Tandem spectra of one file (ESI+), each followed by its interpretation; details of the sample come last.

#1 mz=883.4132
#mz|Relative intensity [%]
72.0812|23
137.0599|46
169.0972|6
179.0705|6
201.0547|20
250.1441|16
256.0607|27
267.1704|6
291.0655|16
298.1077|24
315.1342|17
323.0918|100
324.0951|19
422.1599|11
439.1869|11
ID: Fragments with one fitting formula: 169.0972 C8H13N2O2+, 137.0599 C8H9O2+, 72.0812 C4H10N+. Formula: undetermined. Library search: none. RT = 3.4 min

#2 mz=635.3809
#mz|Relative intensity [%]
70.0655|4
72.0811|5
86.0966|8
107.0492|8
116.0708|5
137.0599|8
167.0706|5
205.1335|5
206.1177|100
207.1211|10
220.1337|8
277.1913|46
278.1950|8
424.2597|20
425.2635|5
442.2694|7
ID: Fragments with one fitting formula: 137.0599 C8H9O2+, 116.0708 C5H10NO2+, 107.0492 C7H7O+, 86.0966 C5H12N+. Tentative formulas, best first: C36H51N4O6+ (score 0.10, explains 93%). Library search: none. RT = 3.3 min

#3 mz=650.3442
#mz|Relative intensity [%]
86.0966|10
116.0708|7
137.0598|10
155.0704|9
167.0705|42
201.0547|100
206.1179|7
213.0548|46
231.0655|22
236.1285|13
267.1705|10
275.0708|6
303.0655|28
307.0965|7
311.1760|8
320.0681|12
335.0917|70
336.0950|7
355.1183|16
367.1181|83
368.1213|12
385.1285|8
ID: Fragments with one fitting formula: 155.0704 C8H11O3+, 116.0708 C5H10NO2+, 86.0966 C5H12N+. Tentative formulas, best first: C36H48N3O8+ (score 0.22, explains 100%). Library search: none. RT = 3.4 min

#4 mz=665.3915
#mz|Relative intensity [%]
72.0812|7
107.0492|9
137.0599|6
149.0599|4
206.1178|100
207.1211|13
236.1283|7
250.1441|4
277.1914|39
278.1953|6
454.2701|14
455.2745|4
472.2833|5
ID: Fragments with one fitting formula: 137.0599 C8H9O2+, 107.0492 C7H7O+, 72.0812 C4H10N+. Formula: undetermined. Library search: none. RT = 3.3 min

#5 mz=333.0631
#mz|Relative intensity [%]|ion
105.0336|9|C7H5O+
130.0653|9|C9H8N+
149.0599|100|C9H9O2+
150.0632|13|
333.0630|48|C12H14N4NaO4S+ (precursor)
ID: [M+Na]+ of C12H14N4O4S, probably Sulfadimethoxine, COc1cc(NS(=O)(=O)c2ccc(N)cc2)nc(OC)n1. Likely class: Benzene and substituted derivatives. This ion alone may not settle the call. Estimated probability 0.74. RT = 3.3 min

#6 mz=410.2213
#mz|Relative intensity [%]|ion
67.0546|22|C5H7+
81.0701|35|C6H9+
83.0857|16|C6H11+
93.0700|23|C7H9+
95.0856|24|C7H11+
109.1013|16|C8H13+
111.0806|18|C7H11O+
121.1013|20|C9H13+
133.1014|21|C10H13+
135.1170|16|C10H15+
147.1172|16|C11H15+
149.1327|41|C11H17+
151.1119|20|C10H15O+
159.1171|16|C12H15+
161.1326|18|C12H17+
177.1275|16|C12H17O+
195.1381|97|C12H19O2+
213.1487|47|C12H21O3+
277.2165|100|
278.2198|18|
293.2115|19|
295.2271|58|
ID: Ion formula probably C18H36NO7S+. This scan alone may not settle the call. Estimated probability 0.81. RT = 3.4 min

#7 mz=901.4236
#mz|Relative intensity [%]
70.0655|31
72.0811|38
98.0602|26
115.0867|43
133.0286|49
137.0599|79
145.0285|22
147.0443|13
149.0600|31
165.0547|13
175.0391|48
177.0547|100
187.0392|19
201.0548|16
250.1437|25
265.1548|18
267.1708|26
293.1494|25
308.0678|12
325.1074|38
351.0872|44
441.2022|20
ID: Fragments with one fitting formula: 115.0867 C5H11N2O+, 98.0602 C5H8NO+, 72.0811 C4H10N+, 70.0655 C4H8N+. Commonly read as 70.0655 (proline immonium), though other structures fit. Formula: undetermined. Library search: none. RT = 3.3 min

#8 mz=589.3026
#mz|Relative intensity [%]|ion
107.0492|14|C7H7O+
149.0598|6|C9H9O2+
206.1178|90|C12H16NO2+
207.1212|5|
220.1335|7|C13H18NO2+
277.1913|37|C16H25N2O2+
343.1656|100|C19H23N2O4+
344.1702|23|
424.2597|18|C25H34N3O3+
442.2703|7|C25H36N3O4+
ID: Ion formula probably C33H41N4O6+. This scan alone may not settle the call. Estimated probability 0.72. RT = 3.3 min.
Candidates for C33H40N4O6 [M+H]+, with the chance of each: C=CC1=C(C)C(CC2=NC(=Cc3[nH]c(CC4NC(=O)C(C)=C4CC)c(C)c3CCC(=O)O)C(CCC(=O)O)=C2C)NC1=O (0.31); C=CC1=C(C)C(=O)NC1CC1=NC(=Cc2[nH]c(CC3NC(=O)C(CC)=C3C)c(C)c2CCC(=O)O)C(CCC(=O)O)=C1C (0.04); not listed (0.65)

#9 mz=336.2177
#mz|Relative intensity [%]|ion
60.0813|11|C3H10N+
69.0703|10|C5H9+
81.0701|21|C6H9+
85.0286|100|C4H5O2+
93.0700|12|C7H9+
95.0856|14|C7H11+
105.0700|12|C8H9+
107.0857|20|C8H11+
109.0649|9|C7H9O+
109.1014|10|C8H13+
119.0856|11|C9H11+
121.1013|12|C9H13+
133.1012|14|C10H13+
147.1170|24|C11H15+
165.0912|19|C10H13O2+
175.0393|19|C10H7O3+
175.1115|8|C12H15O+
207.0654|50|C11H11O4+
277.1433|15|C16H21O4+ loss of C3H9N
301.2168|9|
319.2271|11|
336.2174|36|C19H30NO4+ (precursor)
ID: Ion formula probably C19H30NO4+. Estimated probability 0.60. RT = 3.4 min

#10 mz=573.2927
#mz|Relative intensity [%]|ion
70.0655|9|C4H8N+
86.0966|100|C5H12N+
95.0858|8|C7H11+
116.0708|85|C5H10NO2+
120.0810|58|C8H10N+
126.0221|57|
126.0551|25|C6H8NO2+
152.0708|72|C8H10NO2+
152.1072|45|C9H14NO+
170.0814|69|C8H12NO3+
180.0657|14|C9H10NO3+
197.0922|45|C9H13N2O3+
263.1393|72|C14H19N2O3+
264.1426|11|
265.1550|70|C14H21N2O3+
266.1582|9|
283.1655|59|C14H23N2O4+
284.1690|9|
293.1498|68|C15H21N2O4+
294.1533|10|
311.1605|51|C15H23N2O5+
312.1635|9|
ID: Ion formula probably C29H41N4O8+. This ion alone may not settle the call. Estimated probability 0.72. RT = 3.4 min

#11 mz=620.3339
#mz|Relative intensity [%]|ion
72.0811|5|C4H10N+
107.0493|15|C7H7O+
137.0599|5|C8H9O2+
149.0600|4|C9H9O2+
205.1338|4|C12H17N2O+
206.1178|100|C12H16NO2+
207.1212|10|
236.1285|4|C13H18NO3+
250.1441|4|C14H20NO3+
277.1914|40|C16H25N2O2+
278.1950|6|
454.2704|12|C26H36N3O4+
ID: Ion formula probably C35H46N3O7+. This scan alone may not settle the call. Estimated probability 0.71. RT = 3.3 min

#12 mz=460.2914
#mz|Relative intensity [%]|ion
67.0546|4|C5H7+
70.0655|5|C4H8N+
81.0701|7|C6H9+
84.0446|48|C4H6NO+
86.0966|6|C5H12N+
93.0700|6|C7H9+
95.0857|5|C7H11+
102.0551|21|C4H8NO2+
107.0856|5|C8H11+
116.0708|26|C5H10NO2+
120.0810|64|C8H10N+
121.0842|4|
126.0221|5|
130.0501|100|C5H8NO3+
131.0536|5|
148.0607|95|C5H10NO4+
149.0642|6|
170.1178|11|C9H16NO2+
263.1394|7|
277.2167|14|C18H29O2+
278.2198|5|
295.2270|7|C18H31O3+
ID: Ion formula probably C23H42NO8+. Estimated probability 0.54. RT = 3.4 min

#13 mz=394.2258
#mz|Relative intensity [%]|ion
67.0546|22|C5H7+
72.0811|61|
79.0545|20|C6H7+
81.0701|45|C6H9+
85.0286|23|C4H5O2+
91.0543|19|C7H7+
93.0700|28|C7H9+
95.0856|27|C7H11+
107.0857|21|C8H11+
109.1014|26|C8H13+
121.1012|32|C9H13+
133.1014|22|C10H13+
135.1168|18|C10H15+
137.0962|25|C9H13O+
147.1169|18|C11H15+
161.1326|22|C12H17+
231.1383|28|C15H19O2+
277.2164|100|
278.2203|21|
295.2270|29|C18H31O3+ loss of H5NO3S
359.2696|33|
377.2807|32|
ID: The ion is C18H36NO6S+. This scan alone may not settle the call. Estimated probability 0.95. RT = 3.3 min

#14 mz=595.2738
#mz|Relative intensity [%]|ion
70.0655|9|C4H8N+
86.0966|12|C5H12N+
107.0856|9|C8H11+
126.0221|56|
137.0599|21|C8H9O2+
138.0528|9|C5H9NNaO2+
148.0039|9|
148.0372|13|C6H7NNaO2+
161.1326|8|C12H17+
177.0551|11|C10H9O3+
188.0685|15|C9H11NNaO2+
208.0645|9|
261.1220|10|C12H18N2NaO3+
301.1074|100|
301.1526|23|C15H22N2NaO3+
302.1107|14|
305.1472|20|C14H22N2NaO4+
329.1026|13|C18H17O6+
351.1532|12|C15H24N2NaO6+
398.2053|8|C20H29N3NaO4+
464.2827|16|
595.2730|14|C29H40N4NaO8+ (precursor)
ID: Ion C29H40N4NaO8+, likely [M+Na]+ of C29H40N4O8; structure open. Estimated probability 0.72. RT = 3.4 min

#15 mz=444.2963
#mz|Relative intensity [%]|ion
60.0812|29|C3H10N+
71.0859|31|C5H11+
72.0811|16|C4H10N+
79.0544|18|C6H7+
81.0701|14|C6H9+
85.0285|66|C4H5O2+
93.0699|18|C7H9+
95.0855|23|C7H11+
99.0806|24|C6H11O+
107.0857|17|C8H11+
109.0650|20|C7H9O+
109.1012|13|C8H13+
121.1014|20|C9H13+
137.0597|17|C8H9O2+
144.1022|25|C7H14NO2+
151.0752|15|C9H11O2+
223.1694|25|C14H23O2+
250.1441|22|
253.1073|29|
267.1703|17|
426.2849|23|C23H40NO6+ loss of H2O
444.2960|100|C23H42NO7+ (precursor)
ID: A weak lead: CAR 16:2;O3, C23H41NO7, [M+H]+. Estimated probability 0.51. RT = 3.3 min

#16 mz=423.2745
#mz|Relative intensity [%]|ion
81.0701|9|C6H9+
88.0395|12|
93.0700|7|C7H9+
95.0856|10|C7H11+
107.0856|9|C8H11+
119.0857|7|C9H11+
121.1013|8|C9H13+
133.1014|7|C10H13+
137.0599|100|C8H9O2+
138.0634|9|
145.1014|8|C11H13+
147.1170|9|C11H15+
159.1171|11|C12H15+
213.1640|8|C16H21+
253.1953|25|
255.2110|41|C19H27+
283.2422|14|C21H31+
293.2269|9|C22H29+
335.2373|13|
352.2635|14|
353.2484|8|
370.2747|8|
ID: Ion C24H39O6+, likely [M+H]+ of C24H38O6; structure open. Likely class: Steroids and steroid derivatives. This scan alone may not settle the call. Estimated probability 0.73. RT = 3.4 min

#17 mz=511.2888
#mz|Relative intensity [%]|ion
67.0547|16|C5H7+
81.0701|31|C6H9+
88.0217|15|
91.8915|13|
93.0700|19|C7H9+
95.0856|21|C7H11+
105.0700|16|C8H9+
107.0857|26|C8H11+
109.0286|17|C6H5O2+
121.1013|16|C9H13+
125.0962|17|C8H13O+
126.0220|100|
134.0273|33|
145.1013|14|C11H13+
151.1123|13|C10H15O+
157.1011|14|C12H13+
159.1171|19|C12H15+
161.1326|16|C12H17+
163.1119|18|C11H15O+
208.0639|18|C13H8N2O+•
277.2167|13|C18H29O2+
323.2371|14|C23H31O+
ID: Ion formula probably C26H40N4NaO5+. This spectrum alone may not be enough to confirm it. Estimated probability 0.51. RT = 3.3 min

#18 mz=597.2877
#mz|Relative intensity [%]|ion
81.0701|6|C6H9+
85.0650|14|C5H9O+
86.0966|9|C5H12N+
95.0857|6|C7H11+
107.0857|8|C8H11+
121.1013|6|C9H13+
126.0221|100|C2H8NO3S+
133.1014|6|C10H13+
135.1169|10|C10H15+
147.1169|10|C11H15+
149.1327|13|C11H17+
159.1170|5|C12H15+
161.1326|12|C12H17+
175.1483|12|C13H19+
177.1276|5|C12H17O+
201.1639|17|C15H21+
208.0641|16|C7H14NO4S+
215.1798|11|C16H23+
321.2578|7|
339.2687|14|C24H35O+
464.2833|29|
465.2866|10|
ID: Likely Taurochenodeoxycholic acid 3-sulfate, CC(CCC(=O)NCCS(=O)(=O)O)C1CCC2C3C(O)CC4CC(OS(=O)(=O)O)CCC4(C)C3CCC12C or a close isomer (C26H45NO9S2, [M+NH4]+). Estimated probability 0.75. RT = 3.3 min.
Candidates for C26H45NO9S2 [M+NH4]+, with the chance of each: Taurochenodeoxycholic acid 3-sulfate, CC(CCC(=O)NCCS(=O)(=O)O)C1CCC2C3C(O)CC4CC(OS(=O)(=O)O)CCC4(C)C3CCC12C (0.37); Taurochenodeoxycholic acid 7-sulfate, CC(CCC(=O)NCCS(=O)(=O)O)C1CCC2C3C(OS(=O)(=O)O)CC4CC(O)CCC4(C)C3CCC12C (0.13); taurodeoxycholic acid 3-sulfate, CC(CCC(=O)NCCS(=O)(=O)O)C1CCC2C3CCC4CC(OS(=O)(=O)O)CCC4(C)C3CC(O)C12C (0.05); not listed (0.45)

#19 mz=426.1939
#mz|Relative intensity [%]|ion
69.0704|13|C5H9+
70.0656|14|C4H8N+
81.0702|22|C6H9+
85.0286|16|C4H5O2+
86.0966|66|C5H12N+
91.8903|12|
93.0699|13|C7H9+
95.0856|21|C7H11+
107.0856|18|C8H11+
109.1013|17|C8H13+
116.0708|67|C5H10NO2+
121.1013|17|C9H13+
125.0963|12|C8H13O+
126.0221|13|C2H8NO3S+
131.0493|12|C9H7O+
149.0964|12|C10H13O+
165.0912|100|C10H13O2+
177.0548|26|C10H9O3+
191.0704|64|C11H11O3+
203.1069|22|C13H15O2+
301.1802|13|C19H25O3+
305.1752|26|C18H25O4+
ID: Ion C21H32NO6S+, likely [M+H]+ of C21H31NO6S; structure open. This scan alone may not settle the call. Estimated probability 0.75. RT = 3.4 min

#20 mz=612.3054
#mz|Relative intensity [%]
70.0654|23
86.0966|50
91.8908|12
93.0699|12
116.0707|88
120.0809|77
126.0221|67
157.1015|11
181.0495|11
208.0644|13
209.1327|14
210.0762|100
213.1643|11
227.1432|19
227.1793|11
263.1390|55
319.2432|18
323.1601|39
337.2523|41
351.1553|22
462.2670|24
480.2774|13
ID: Fragments with one fitting formula: 157.1015 C12H13+, 120.0809 C8H10N+, 116.0707 C5H10NO2+, 93.0699 C7H9+, 86.0966 C5H12N+, 70.0654 C4H8N+. Commonly read as 120.0809 (phenylalanine immonium), 86.0966 (leucine or isoleucine immonium), 70.0654 (proline immonium), though other structures fit. Formula: undetermined. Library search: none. RT = 3.3 min

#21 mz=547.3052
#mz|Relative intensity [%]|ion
93.0700|5|C7H9+
95.0856|8|C7H11+
105.0700|6|C8H9+
107.0855|6|C8H11+
109.1014|5|C8H13+
116.0707|6|C5H10NO2+
120.0809|8|C8H10N+
126.0221|100|C2H8NO3S+
145.1013|8|C11H13+
147.1168|6|C11H15+
157.1013|5|C12H13+
159.1171|6|C12H15+
161.1326|4|C12H17+
199.1487|5|C15H19+
208.0639|11|C7H14NO4S+
323.2371|8|
387.2532|41|C24H35O4+
388.2564|10|
476.2462|5|C26H38NO5S+ loss of H9NO3
494.2572|5|C26H40NO6S+ loss of 2 H2O + NH3
512.2675|23|C26H42NO7S+ loss of H2O + NH3
513.2698|6|
ID: Ion C26H47N2O8S+, likely [M+NH4]+ of C26H43NO8S; structure open. This scan alone may not settle the call. Estimated probability 0.79. RT = 3.3 min

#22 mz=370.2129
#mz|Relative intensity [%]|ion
95.0856|4|C7H11+
123.0442|6|C7H7O2+
144.0810|100|C10H10N+
145.0843|12|
161.1075|12|C10H13N2+
325.1550|33|C19H21N2O3+ loss of C2H7N
326.1587|8|
ID: Ion formula probably C21H28N3O3+. Estimated probability 0.65. RT = 3.4 min

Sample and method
Sample origin: Mus musculus
Acquired on: Q Exactive
Study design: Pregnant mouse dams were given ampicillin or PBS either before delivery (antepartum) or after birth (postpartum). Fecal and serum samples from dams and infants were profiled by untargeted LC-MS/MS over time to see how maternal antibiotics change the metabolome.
Material: feces
Method: C18 positive mode DDA Q Exactive
Study: Maternal Infant Mouse Antibiotics
MassIVE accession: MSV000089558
